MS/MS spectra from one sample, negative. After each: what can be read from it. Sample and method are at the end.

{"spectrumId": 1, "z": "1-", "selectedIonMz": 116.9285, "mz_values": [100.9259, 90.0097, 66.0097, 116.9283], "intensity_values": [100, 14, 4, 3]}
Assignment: Reads as inorganic or metal-containing ion. Estimated probability 0.80. tR 8.7 min. CE 40.

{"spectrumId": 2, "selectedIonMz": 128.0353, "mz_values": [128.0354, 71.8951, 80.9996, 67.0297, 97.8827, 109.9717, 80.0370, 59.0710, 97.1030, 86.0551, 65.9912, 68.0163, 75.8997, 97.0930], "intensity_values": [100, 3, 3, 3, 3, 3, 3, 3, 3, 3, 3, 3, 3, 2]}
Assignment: Best ion formula, uncertain: C5H6NO3-. tR 8.6 min. CE 20.

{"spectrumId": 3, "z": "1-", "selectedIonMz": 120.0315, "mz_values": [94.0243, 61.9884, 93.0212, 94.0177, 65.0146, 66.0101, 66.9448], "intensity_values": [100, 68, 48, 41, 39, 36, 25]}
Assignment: Precursor loses HCN to 93.0212. Best ion formula, uncertain: C4H2N5-. Some main peaks are unassigned, so the spectrum may be mixed. tR 8.9 min. CE 40.

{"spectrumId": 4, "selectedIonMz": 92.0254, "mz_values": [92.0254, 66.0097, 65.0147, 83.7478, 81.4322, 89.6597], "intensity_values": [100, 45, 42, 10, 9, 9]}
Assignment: Precursor loses HCN to 65.0147. Likely formula C4H3N3 ([M-H]-, ion C4H2N3-). Estimated probability 0.99. The spectrum may be mixed. tR 8.2 min. CE 40.

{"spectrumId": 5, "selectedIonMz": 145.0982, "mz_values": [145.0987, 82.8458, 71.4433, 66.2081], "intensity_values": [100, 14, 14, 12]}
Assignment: Best ion formula, uncertain: C6H13N2O2-. A better scan would help confirm this. The spectrum may be mixed. tR 8.3 min. CE 30.

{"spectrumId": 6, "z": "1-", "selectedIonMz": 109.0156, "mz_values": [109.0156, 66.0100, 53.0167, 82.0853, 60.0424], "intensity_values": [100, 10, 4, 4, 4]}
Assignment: Precursor loses HNCO to 66.0100. Best ion formula, uncertain: C3HN4O-. tR 8.4 min. CE 40.

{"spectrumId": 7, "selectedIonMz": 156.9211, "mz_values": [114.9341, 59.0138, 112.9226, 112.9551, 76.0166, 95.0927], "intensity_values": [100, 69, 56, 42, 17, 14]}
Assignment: Reads as inorganic or metal-containing ion. Estimated probability 0.80. The spectrum may be mixed. tR 8.4 min. CE 40.

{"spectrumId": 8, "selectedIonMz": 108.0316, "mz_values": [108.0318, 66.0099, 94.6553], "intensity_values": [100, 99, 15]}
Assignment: Likely formula C3H3N5 ([M-H]-, ion C3H2N5-). A better scan would help confirm this. Estimated probability 0.73. tR 8.5 min. CE 40.

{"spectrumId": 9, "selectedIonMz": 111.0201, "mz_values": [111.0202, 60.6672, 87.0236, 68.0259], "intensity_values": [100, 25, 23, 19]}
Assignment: Best ion formula, uncertain: C4H3N2O2-. A better scan would help confirm this. tR 8.8 min. CE 30.

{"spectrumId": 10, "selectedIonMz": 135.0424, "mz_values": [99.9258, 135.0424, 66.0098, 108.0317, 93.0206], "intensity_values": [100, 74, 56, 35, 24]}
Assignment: Precursor loses HCN to 108.0317. Likely formula C4H4N6 ([M-H]-, ion C4H3N6-). Estimated probability 0.99. The spectrum may be mixed. tR 9.0 min. CE 40.
Candidates for C4H4N6 [M-H]-, with the chance of each: 0.05 [1,2,4]triazolo[1,5-a][1,3,5]triazin-7-amine, Nc1ncnc2ncnn12; 0.05 4,6-diamino-1,3,5-triazine-2-carbonitrile, N#Cc1nc(N)nc(N)n1; 0.03 N=c1nc2nc[nH]nc-2[nH]1 (in silico); 0.87 not listed

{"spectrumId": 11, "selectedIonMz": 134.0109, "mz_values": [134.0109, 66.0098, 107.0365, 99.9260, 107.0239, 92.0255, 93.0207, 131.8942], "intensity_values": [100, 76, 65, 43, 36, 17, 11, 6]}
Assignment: Unknown. The spectrum may be mixed. tR 8.1 min. CE 40.

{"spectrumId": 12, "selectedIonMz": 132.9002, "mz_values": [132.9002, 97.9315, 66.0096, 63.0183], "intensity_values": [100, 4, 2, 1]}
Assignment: Reads as inorganic or metal-containing ion. A better scan would help confirm this. Estimated probability 0.78. tR 9.0 min. CE 40.

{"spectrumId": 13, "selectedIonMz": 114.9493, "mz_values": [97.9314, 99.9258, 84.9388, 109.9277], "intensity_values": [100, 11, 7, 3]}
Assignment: Reads as inorganic or metal-containing ion. Estimated probability 0.80. The spectrum may be mixed. tR 8.6 min. CE 40.

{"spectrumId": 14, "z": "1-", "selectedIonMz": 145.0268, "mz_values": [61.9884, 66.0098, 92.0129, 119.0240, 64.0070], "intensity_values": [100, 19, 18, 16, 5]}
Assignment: Ion formula C5HN6-; adduct and structure open. A better scan would help confirm this. Some main peaks are unassigned, so the spectrum may be mixed. tR 8.5 min. CE 40.

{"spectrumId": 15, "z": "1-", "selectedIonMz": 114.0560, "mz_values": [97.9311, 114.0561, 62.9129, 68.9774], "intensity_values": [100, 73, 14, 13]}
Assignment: Best ion formula, uncertain: C5H8NO2-. Some main peaks are unassigned, so the spectrum may be mixed. tR 8.4 min. CE 40.

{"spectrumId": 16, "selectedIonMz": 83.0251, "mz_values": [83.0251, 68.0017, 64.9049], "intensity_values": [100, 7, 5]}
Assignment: Likely formula C3H4N2O ([M-H]-, ion C3H3N2O-). A better scan would help confirm this. Estimated probability 0.78. The spectrum may be mixed. tR 8.7 min. CE 40.
Candidates for C3H4N2O [M-H]-, with the chance of each: 0.23 Cyanoacetamide, N#CCC(N)=O; 0.03 1,3-Dihydroimidazol-2-one, O=c1[nH]cc[nH]1; 0.74 not listed

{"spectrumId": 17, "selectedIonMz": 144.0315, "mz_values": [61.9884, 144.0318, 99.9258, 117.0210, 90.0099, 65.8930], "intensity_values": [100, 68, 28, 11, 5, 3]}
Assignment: Precursor loses HCN to 117.0210. Best ion formula, uncertain: C6H2N5-. Some main peaks are unassigned, so the spectrum may be mixed. tR 8.6 min. CE 40.

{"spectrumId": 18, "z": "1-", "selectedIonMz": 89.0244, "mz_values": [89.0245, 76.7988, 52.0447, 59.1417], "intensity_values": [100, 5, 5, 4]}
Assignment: Best ion formula, uncertain: C3H5O3-. This ion alone may not settle the call. tR 8.4 min. CE 30.

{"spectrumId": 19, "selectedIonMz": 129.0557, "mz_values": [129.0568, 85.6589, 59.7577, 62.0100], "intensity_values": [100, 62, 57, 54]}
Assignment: Ion formula C6H9O3-; adduct and structure open. A better scan would help confirm this. tR 8.3 min. CE 30.

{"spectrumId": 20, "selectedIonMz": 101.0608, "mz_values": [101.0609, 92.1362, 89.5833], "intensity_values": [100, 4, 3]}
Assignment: Best ion formula, uncertain: C5H9O2-. A better scan would help confirm this. tR 8.5 min. CE 50.

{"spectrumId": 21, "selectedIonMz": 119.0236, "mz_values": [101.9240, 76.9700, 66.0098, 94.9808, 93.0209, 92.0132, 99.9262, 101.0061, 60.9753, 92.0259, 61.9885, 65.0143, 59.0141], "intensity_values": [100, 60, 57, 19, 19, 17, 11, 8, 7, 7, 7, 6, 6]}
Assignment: Small ions: 59.0141 C2H3O2-. The spectrum may be mixed. tR 8.5 min. CE 40.

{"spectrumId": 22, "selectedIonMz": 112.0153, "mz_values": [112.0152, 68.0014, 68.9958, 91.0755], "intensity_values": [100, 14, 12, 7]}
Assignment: Likely formula C3H3N3O2 ([M-H]-, ion C3H2N3O2-). The spectrum may be mixed. tR 8.4 min. CE 40.

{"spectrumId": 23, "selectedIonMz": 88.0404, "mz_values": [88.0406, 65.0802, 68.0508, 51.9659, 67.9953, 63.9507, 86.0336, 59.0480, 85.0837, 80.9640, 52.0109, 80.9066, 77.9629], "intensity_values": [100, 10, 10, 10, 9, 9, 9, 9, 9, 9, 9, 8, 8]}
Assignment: Best ion formula, uncertain: C3H6NO2-. tR 8.3 min. CE 40.

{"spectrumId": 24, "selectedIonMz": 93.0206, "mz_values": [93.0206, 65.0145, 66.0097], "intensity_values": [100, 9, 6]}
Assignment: Precursor loses HCN to 66.0097. Likely formula C3H2N4 ([M-H]-, ion C3HN4-). tR 8.7 min. CE 40.

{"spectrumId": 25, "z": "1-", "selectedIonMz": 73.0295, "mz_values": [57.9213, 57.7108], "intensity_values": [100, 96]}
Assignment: Ion formula C3H5O2-; adduct and structure open. A better scan would help confirm this. Some main peaks are unassigned, so the spectrum may be mixed. tR 8.5 min. CE 20.

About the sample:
Mass spectrometer: Thermo Orbitrap Exploris 120
Preparation in this study: Cells extracted with cold 80% methanol, sonicated, dried under nitrogen and reconstituted. HILIC ( Atlantis Premier BEH Z-HILIC) on Orbitrap Exploris 120, negative ESI, m/z 70-1050, MS2 HCD.
Run type: pooled QC
Sample metadata: material: Colon; chromatography: HILIC; Atlantis Premier BEH Z-HILIC Column (2.1 × 100 mm, 1.7 μm)
Title: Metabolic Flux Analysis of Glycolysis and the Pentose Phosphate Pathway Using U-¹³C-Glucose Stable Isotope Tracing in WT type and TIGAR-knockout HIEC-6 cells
